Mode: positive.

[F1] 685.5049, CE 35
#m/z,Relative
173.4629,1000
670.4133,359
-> Best ion formula, uncertain: C40H70NaO7+. Another ion of the same compound would help confirm this. The spectrum may be mixed. Retention 7.9 min.

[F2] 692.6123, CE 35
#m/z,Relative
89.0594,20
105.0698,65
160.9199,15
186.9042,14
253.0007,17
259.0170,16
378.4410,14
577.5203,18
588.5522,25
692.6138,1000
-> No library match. Tentative formulas, best first: C42H82N3O2S+, score 0.32. By mass alone: 105.0698 C8H9+, 89.0594 C4H9O2+. Retention 8.0 min.

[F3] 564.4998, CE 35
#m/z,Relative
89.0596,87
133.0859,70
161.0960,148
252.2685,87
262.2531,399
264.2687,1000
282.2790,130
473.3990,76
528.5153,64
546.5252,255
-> Best ion formula, uncertain: C35H66NO4+. Retention 8.0 min.

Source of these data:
Organism or sample type: Homo sapiens
Acquired on: Obitrap ID-X Tribrid
Clinical group: deceased body donor
Method: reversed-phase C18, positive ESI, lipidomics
Material: tibial bone
Decomposition stage: Skeletonised
Time: 834 days post-mortem
Title: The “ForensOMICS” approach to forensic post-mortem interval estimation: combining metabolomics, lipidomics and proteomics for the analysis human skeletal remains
